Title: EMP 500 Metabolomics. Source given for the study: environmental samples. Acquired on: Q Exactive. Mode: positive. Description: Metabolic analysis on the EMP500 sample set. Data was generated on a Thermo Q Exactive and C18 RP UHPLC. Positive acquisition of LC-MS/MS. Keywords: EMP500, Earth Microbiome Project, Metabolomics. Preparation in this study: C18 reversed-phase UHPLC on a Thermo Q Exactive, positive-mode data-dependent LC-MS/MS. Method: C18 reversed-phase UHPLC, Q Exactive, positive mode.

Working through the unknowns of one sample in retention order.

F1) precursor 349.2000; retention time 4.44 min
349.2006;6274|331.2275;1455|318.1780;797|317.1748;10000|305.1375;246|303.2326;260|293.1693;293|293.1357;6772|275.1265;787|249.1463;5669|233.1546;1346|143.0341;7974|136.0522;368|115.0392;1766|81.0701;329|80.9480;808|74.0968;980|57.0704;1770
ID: Ion C20H29O5+, likely [M+H]+ of C20H28O5; structure open. A better scan would help confirm this.
Fragment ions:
  57.0704: C4H9+
  115.0392: C5H7O3+
  143.0341: C6H7O4+
  233.1546: C15H21O2+
  317.1748: C19H25O4+ (loss of CH4O)
  349.2006: precursor
Ranked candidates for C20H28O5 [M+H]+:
  Gibberellin A14, C=C1CC23CC1CCC2C1(C)CCC(O)C(C)(C(=O)O)C1C3C(=O)O: 18%
  not listed: 82%

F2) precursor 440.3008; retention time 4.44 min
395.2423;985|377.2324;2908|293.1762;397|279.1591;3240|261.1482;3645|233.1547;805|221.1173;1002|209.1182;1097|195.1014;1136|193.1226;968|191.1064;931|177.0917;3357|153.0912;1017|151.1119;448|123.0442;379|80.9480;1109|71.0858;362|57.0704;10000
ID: Ion C24H42NO6+, likely [M+NH4]+ of C24H38O6; structure open.
Fragment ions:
  57.0704: C4H9+
  151.1119: C10H15O+
  153.0912: C9H13O2+
  177.0917: C11H13O2+
  191.1064: C12H15O2+
  193.1226: C12H17O2+
  195.1014: C11H15O3+
  209.1182: C12H17O3+
  221.1173: C13H17O3+
  233.1547: C15H21O2+
  279.1591: C16H23O4+
  377.2324: C22H33O5+ (loss of C2H9NO)
  395.2423: C22H35O6+ (loss of C2H7N)

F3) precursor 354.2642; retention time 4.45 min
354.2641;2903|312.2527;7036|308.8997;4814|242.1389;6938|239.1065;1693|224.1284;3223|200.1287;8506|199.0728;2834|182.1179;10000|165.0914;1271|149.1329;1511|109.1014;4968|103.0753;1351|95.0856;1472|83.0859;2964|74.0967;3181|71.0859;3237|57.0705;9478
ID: Ion C20H36NO4+, likely [M+H]+ of C20H35NO4; structure open.
Fragment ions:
  57.0705: C4H9+
  71.0859: C5H11+
  74.0967: C4H12N+
  83.0859: C6H11+
  95.0856: C7H11+
  103.0753: C5H11O2+
  109.1014: C8H13+
  149.1329: C11H17+
  165.0914: C10H13O2+
  182.1179: C10H16NO2+
  200.1287: C10H18NO3+
  224.1284: C12H18NO3+
  242.1389: C12H20NO4+
  312.2527: C18H34NO3+ (loss of C2H2O)
  354.2641: precursor

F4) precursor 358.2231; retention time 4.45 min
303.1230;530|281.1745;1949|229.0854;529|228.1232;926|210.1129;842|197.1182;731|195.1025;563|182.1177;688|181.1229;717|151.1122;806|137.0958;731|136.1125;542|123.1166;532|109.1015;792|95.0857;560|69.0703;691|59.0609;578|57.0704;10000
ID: Tentative composition C18H32NO6+.
Fragment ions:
  57.0704: C4H9+
  69.0703: C5H9+
  95.0857: C7H11+
  109.1015: C8H13+
  123.1166: C9H15+
  136.1125: C9H14N+
  137.0958: C9H13O+
  151.1122: C10H15O+
  181.1229: C11H17O2+
  182.1177: C10H16NO2+
  195.1025: C11H15O3+
  197.1182: C11H17O3+
  210.1129: C11H16NO3+
  228.1232: C11H18NO4+
  281.1745: C16H25O4+ (loss of C2H7NO2)

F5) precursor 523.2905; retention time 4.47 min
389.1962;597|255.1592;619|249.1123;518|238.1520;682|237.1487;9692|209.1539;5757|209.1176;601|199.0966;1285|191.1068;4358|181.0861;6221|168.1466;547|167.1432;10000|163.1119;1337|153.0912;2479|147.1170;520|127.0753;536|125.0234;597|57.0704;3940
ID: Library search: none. Tentative formulas, best first: C28H43O9+ 0.81. Under C28H43O9+: main product ions: 389.1962 C22H29O6+, 255.1592 C14H23O4+, 249.1123 C14H17O4+, 237.1487 C14H21O3+, 209.1539 C13H21O2+, 209.1176 C12H17O3+, 199.0966 C10H15O4+, 191.1068 C12H15O2+, 181.0861 C10H13O3+, 167.1432 C11H19O+, 163.1119 C11H15O+, 153.0912 C9H13O2+, 147.1170 C11H15+, 127.0753 C7H11O2+, 125.0234 C6H5O3+, 57.0704 C4H9+.

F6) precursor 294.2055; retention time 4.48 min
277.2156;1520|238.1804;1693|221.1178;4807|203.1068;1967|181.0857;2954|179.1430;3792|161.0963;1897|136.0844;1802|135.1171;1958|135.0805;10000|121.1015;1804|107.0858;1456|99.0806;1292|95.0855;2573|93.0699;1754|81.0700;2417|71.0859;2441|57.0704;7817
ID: Tentative composition C17H28NO3+.
Fragment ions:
  57.0704: C4H9+
  71.0859: C5H11+
  81.0700: C6H9+
  93.0699: C7H9+
  95.0855: C7H11+
  99.0806: C6H11O+
  107.0858: C8H11+
  121.1015: C9H13+
  135.0805: C9H11O+
  135.1171: C10H15+
  161.0963: C11H13O+
  179.1430: C12H19O+
  181.0857: C10H13O3+
  221.1178: C13H17O3+ (loss of C4H11N)
  238.1804: C14H24NO2+ (loss of C3H4O)

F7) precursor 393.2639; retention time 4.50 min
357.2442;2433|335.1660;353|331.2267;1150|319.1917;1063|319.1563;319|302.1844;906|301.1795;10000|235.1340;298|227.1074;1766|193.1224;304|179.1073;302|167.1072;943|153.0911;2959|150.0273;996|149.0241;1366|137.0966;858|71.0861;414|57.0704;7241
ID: Tentative composition C23H37O5+.
Fragment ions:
  57.0704: C4H9+
  71.0861: C5H11+
  137.0966: C9H13O+
  149.0241: C8H5O3+
  153.0911: C9H13O2+
  167.1072: C10H15O2+
  319.1917: C19H27O4+ (loss of C4H10O)
  331.2267: C21H31O3+ (loss of C2H6O2)
  357.2442: C23H33O3+ (loss of 2 H2O)

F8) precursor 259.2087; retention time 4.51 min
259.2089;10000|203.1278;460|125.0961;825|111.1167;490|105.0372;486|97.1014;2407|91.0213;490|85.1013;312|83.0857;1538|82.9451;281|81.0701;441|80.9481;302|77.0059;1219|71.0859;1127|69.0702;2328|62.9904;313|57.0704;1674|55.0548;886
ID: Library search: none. Tentative formulas, best first: C15H31OS+ 0.71. If right, neutral C15H30OS, [M+H]+. Under C15H31OS+: assigned ions: 125.0961 C8H13O+, 111.1167 C8H15+, 105.0372 C4H9OS+, 97.1014 C7H13+, 91.0213 C3H7OS+, 85.1013 C6H13+, 83.0857 C6H11+, 81.0701 C6H9+, 77.0059 C2H5OS+, 71.0859 C5H11+, 69.0702 C5H9+, 62.9904 CH3OS+, 57.0704 C4H9+, 55.0548 C4H7+.

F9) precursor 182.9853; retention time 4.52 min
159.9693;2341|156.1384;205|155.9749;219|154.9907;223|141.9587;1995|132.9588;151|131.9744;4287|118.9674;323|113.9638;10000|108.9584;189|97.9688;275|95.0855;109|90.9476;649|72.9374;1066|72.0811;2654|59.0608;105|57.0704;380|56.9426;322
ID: Reads as iron adduct ion (FeC5H7N2O2+).

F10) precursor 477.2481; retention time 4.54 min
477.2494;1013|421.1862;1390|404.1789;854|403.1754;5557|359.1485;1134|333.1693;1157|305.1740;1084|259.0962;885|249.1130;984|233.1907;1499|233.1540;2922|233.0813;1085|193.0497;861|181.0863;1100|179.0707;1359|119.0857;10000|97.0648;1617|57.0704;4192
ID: Ion C26H37O8+, likely [M+H]+ of C26H36O8; structure open.
Fragment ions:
  57.0704: C4H9+
  97.0648: C6H9O+
  119.0857: C9H11+
  179.0707: C10H11O3+
  181.0863: C10H13O3+
  193.0497: C10H9O4+
  233.0813: C13H13O4+
  233.1540: C15H21O2+
  233.1907: C16H25O+
  249.1130: C14H17O4+
  259.0962: C15H15O4+
  305.1740: C18H25O4+
  333.1693: C19H25O5+
  359.1485: C20H23O6+
  403.1754: C22H27O7+ (loss of C4H10O)
  421.1862: C22H29O8+ (loss of C4H8)
  477.2494: precursor

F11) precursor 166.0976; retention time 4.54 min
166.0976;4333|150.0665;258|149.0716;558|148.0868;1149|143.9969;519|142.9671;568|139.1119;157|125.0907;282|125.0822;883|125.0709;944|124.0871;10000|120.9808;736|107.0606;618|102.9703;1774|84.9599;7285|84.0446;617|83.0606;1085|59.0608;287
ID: Tentative composition C8H12N3O+.
Fragment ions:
  83.0606: C4H7N2+ (loss of C4H5NO)
  84.0446: C4H6NO+ (loss of C4H6N2)
  107.0606: C6H7N2+ (loss of C2H5NO)
  124.0871: C6H10N3+ (loss of C2H2O)
  125.0709: C6H9N2O+ (loss of C2H3N)
  148.0868: C8H10N3+ (loss of H2O)
  149.0716: C8H9N2O+ (loss of NH3)
  166.0976: precursor
Ranked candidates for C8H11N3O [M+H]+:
  N-(4,6-dimethylpyrimidin-2-yl)acetamide, CC(=O)Nc1nc(C)cc(C)n1: 4%
  1-(4,6-dimethyl-1,3,5-triazin-2-yl)propan-2-one, CC(=O)Cc1nc(C)nc(C)n1: 3%
  N-(2,6-dimethylpyrimidin-4-yl)acetamide, CC(=O)Nc1cc(C)nc(C)n1 (in silico): 3%
  not listed: 90%

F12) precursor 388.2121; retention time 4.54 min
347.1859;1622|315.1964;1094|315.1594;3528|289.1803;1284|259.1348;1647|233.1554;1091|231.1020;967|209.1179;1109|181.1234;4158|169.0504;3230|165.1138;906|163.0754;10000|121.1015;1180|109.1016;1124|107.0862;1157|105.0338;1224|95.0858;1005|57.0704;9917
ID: Tentative composition C22H30NO5+.
Fragment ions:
  57.0704: C4H9+
  95.0858: C7H11+
  105.0338: C7H5O+
  107.0862: C8H11+
  109.1016: C8H13+
  121.1015: C9H13+
  163.0754: C10H11O2+
  169.0504: C8H9O4+
  181.1234: C11H17O2+
  209.1179: C12H17O3+
  231.1020: C14H15O3+
  259.1348: C19H17N+•
  289.1803: C18H25O3+ (loss of C4H5NO2)
  315.1594: C19H23O4+ (loss of C3H7NO)
  315.1964: C20H27O3+ (loss of C2H3NO2)
  347.1859: C20H27O5+ (loss of C2H3N)

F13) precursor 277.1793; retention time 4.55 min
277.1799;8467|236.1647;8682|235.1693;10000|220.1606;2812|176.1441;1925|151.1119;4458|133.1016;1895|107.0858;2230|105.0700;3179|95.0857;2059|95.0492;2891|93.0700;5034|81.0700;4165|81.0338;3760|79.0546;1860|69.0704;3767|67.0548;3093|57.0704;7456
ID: Tentative composition C17H25O3+.
Fragment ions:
  57.0704: C4H9+
  67.0548: C5H7+
  69.0704: C5H9+
  79.0546: C6H7+
  81.0338: C5H5O+
  81.0700: C6H9+
  93.0700: C7H9+
  95.0492: C6H7O+
  95.0857: C7H11+
  105.0700: C8H9+
  107.0858: C8H11+
  133.1016: C10H13+
  151.1119: C10H15O+
  235.1693: C15H23O2+ (loss of C2H2O)
  277.1799: precursor

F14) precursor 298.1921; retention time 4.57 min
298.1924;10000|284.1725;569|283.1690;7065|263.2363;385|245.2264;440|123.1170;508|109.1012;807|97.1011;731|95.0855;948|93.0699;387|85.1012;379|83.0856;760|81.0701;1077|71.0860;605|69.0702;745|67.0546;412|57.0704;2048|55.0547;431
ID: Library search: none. Tentative formulas, best first: C18H24N3O+ 0.34. By mass alone: 123.1170 C9H15+, 109.1012 C8H13+, 97.1011 C7H13+, 95.0855 C7H11+, 93.0699 C7H9+, 85.1012 C6H13+, 83.0856 C6H11+, 81.0701 C6H9+, 71.0860 C5H11+, 69.0702 C5H9+, 67.0546 C5H7+, 57.0704 C4H9+, 55.0547 C4H7+.

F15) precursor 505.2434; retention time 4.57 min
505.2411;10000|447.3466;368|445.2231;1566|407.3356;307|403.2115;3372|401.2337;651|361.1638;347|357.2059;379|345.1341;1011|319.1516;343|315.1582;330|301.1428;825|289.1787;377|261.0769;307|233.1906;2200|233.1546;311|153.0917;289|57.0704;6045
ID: Tentative composition C27H37O9+.
Fragment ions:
  57.0704: C4H9+
  153.0917: C9H13O2+
  233.1546: C15H21O2+
  233.1906: C16H25O+
  261.0769: C14H13O5+
  289.1787: C18H25O3+
  301.1428: C18H21O4+
  315.1582: C19H23O4+
  345.1341: C19H21O6+
  357.2059: C22H29O4+
  361.1638: C20H25O6+
  401.2337: C24H33O5+
  403.2115: C23H31O6+
  445.2231: C25H33O7+ (loss of C2H4O2)
  505.2411: precursor

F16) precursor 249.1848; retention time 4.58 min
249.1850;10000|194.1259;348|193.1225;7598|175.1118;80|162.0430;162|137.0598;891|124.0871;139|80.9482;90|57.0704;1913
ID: Likely 3',5'-Bis(tert-butyl)-4'-hydroxyacetophenone, CC(=O)c1cc(C(C)(C)C)c(O)c(C(C)(C)C)c1 (C16H24O2, [M+H]+).
Fragment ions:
  57.0704: C4H9+
  137.0598: C8H9O2+
  193.1225: C12H17O2+ (loss of C4H8)
  249.1850: precursor
Ranked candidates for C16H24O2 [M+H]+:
  3',5'-Bis(tert-butyl)-4'-hydroxyacetophenone, CC(=O)c1cc(C(C)(C)C)c(O)c(C(C)(C)C)c1: 76%
  1-(3,5-ditert-butyl-2-hydroxyphenyl)ethanone, CC(=O)c1cc(C(C)(C)C)cc(C(C)(C)C)c1O: 3%
  7-tert-butyl-2,2,8-trimethyl-3,4-dihydrochromen-6-ol, Cc1c2c(cc(O)c1C(C)(C)C)CCC(C)(C)O2: 3%
  not listed: 18%

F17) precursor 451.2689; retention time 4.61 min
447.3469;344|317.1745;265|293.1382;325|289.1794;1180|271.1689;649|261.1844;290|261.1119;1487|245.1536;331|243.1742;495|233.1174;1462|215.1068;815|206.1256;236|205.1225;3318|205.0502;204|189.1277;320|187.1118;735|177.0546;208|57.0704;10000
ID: Tentative composition C25H39O7+.
Fragment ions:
  57.0704: C4H9+
  187.1118: C13H15O+
  205.1225: C13H17O2+
  215.1068: C14H15O2+
  233.1174: C14H17O3+
  243.1742: C17H23O+
  261.1119: C15H17O4+
  271.1689: C18H23O2+
  289.1794: C18H25O3+

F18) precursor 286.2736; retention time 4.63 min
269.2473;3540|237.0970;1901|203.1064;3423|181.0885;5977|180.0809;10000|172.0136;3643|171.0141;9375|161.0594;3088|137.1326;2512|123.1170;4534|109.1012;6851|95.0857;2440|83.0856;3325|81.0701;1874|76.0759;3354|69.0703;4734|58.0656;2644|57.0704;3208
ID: Ion formula C17H36NO2+; adduct and structure open.
Fragment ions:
  57.0704: C4H9+
  69.0703: C5H9+
  81.0701: C6H9+
  83.0856: C6H11+
  95.0857: C7H11+
  109.1012: C8H13+
  123.1170: C9H15+
  137.1326: C10H17+
  269.2473: C17H33O2+ (loss of NH3)

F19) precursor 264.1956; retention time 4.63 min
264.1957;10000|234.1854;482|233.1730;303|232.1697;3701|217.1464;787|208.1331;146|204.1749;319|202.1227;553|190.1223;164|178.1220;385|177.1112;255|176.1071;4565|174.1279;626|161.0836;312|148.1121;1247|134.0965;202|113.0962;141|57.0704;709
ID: Ion C16H26NO2+, likely [M+H]+ of C16H25NO2; structure open.
Fragment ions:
  57.0704: C4H9+
  134.0965: C9H12N+
  148.1121: C10H14N+
  174.1279: C12H16N+ (loss of C4H10O2)
  176.1071: C11H14NO+ (loss of C5H12O)
  178.1220: C11H16NO+ (loss of C5H10O)
  202.1227: C13H16NO+ (loss of C3H10O)
  204.1749: C14H22N+ (loss of C2H4O2)
  217.1464: C14H19NO+•
  232.1697: C15H22NO+ (loss of CH4O)
  234.1854: C15H24NO+ (loss of CH2O)
  264.1957: precursor

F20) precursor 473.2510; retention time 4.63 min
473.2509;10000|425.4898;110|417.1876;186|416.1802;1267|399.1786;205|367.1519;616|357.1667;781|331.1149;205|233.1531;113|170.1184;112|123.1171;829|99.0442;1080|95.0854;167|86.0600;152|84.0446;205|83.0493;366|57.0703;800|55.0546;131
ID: Tentative composition C25H38NaO7+.
Fragment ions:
  55.0546: C4H7+
  57.0703: C4H9+
  83.0493: C5H7O+
  95.0854: C7H11+
  99.0442: C5H7O2+
  123.1171: C9H15+
  233.1531: C15H21O2+
  331.1149: C16H20NaO6+
  357.1667: C19H26NaO5+
  399.1786: C21H28NaO6+ (loss of C4H10O)
  416.1802: C21H29NaO7+•
  417.1876: C21H30NaO7+ (loss of C4H8)
  473.2509: precursor

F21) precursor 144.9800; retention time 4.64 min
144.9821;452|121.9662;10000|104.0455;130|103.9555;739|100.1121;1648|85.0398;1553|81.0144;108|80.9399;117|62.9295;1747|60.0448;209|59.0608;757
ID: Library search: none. Formula: undetermined.

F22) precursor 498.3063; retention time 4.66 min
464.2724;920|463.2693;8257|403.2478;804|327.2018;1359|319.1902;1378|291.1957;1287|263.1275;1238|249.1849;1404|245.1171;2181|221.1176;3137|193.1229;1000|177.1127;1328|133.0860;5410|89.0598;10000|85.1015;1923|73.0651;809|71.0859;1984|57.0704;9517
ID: Ion C26H44NO8+, likely [M+NH4]+ of C26H40O8; structure open.
Fragment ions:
  57.0704: C4H9+
  71.0859: C5H11+
  73.0651: C4H9O+
  85.1015: C6H13+
  89.0598: C4H9O2+
  133.0860: C6H13O3+
  177.1127: C8H17O4+
  193.1229: C12H17O2+
  221.1176: C13H17O3+
  245.1171: C15H17O3+
  249.1849: C16H25O2+
  263.1275: C15H19O4+
  291.1957: C18H27O3+
  319.1902: C19H27O4+
  327.2018: C14H31O8+
  403.2478: C24H35O5+ (loss of C2H9NO3)
  463.2693: C26H39O7+ (loss of H2O + NH3)

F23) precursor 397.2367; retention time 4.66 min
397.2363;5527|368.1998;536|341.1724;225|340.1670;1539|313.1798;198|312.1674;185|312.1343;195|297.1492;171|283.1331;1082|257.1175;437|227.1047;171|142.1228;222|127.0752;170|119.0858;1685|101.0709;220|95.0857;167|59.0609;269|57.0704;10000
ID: Ion C23H34NaO4+, likely [M+Na]+ of C23H34O4; structure open. Another ion of the same compound would help confirm this.
Fragment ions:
  57.0704: C4H9+
  119.0858: C9H11+
  257.1175: C16H17O3+
  397.2363: precursor

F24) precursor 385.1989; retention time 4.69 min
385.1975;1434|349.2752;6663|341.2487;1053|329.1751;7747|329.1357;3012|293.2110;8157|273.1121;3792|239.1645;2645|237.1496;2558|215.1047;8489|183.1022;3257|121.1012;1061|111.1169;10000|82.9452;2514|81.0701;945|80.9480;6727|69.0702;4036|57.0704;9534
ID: Ion C21H30NaO5+, likely [M+Na]+ of C21H30O5; structure open.
Fragment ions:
  57.0704: C4H9+
  69.0702: C5H9+
  81.0701: C6H9+
  111.1169: C8H15+
  121.1012: C9H13+
  183.1022: C10H15O3+
  215.1047: C12H16NaO2+
  237.1496: C14H21O3+
  239.1645: C14H23O3+
  273.1121: C16H17O4+
  293.2110: C18H29O3+ (loss of C3HNaO2)
  329.1357: C17H22NaO5+ (loss of C4H8)
  329.1751: C20H25O4+ (loss of CH5NaO)
  385.1975: precursor

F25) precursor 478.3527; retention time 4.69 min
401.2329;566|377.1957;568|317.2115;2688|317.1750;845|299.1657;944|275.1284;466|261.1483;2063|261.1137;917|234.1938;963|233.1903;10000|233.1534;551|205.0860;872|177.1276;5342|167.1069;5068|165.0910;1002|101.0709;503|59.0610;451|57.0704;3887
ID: Ion C28H48NO5+, likely [M+NH4]+ of C28H44O5; structure open.
Fragment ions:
  57.0704: C4H9+
  165.0910: C10H13O2+
  167.1069: C10H15O2+
  177.1276: C12H17O+
  205.0860: C12H13O3+
  233.1534: C15H21O2+
  233.1903: C16H25O+
  261.1137: C15H17O4+
  261.1483: C16H21O3+
  317.2115: C20H29O3+
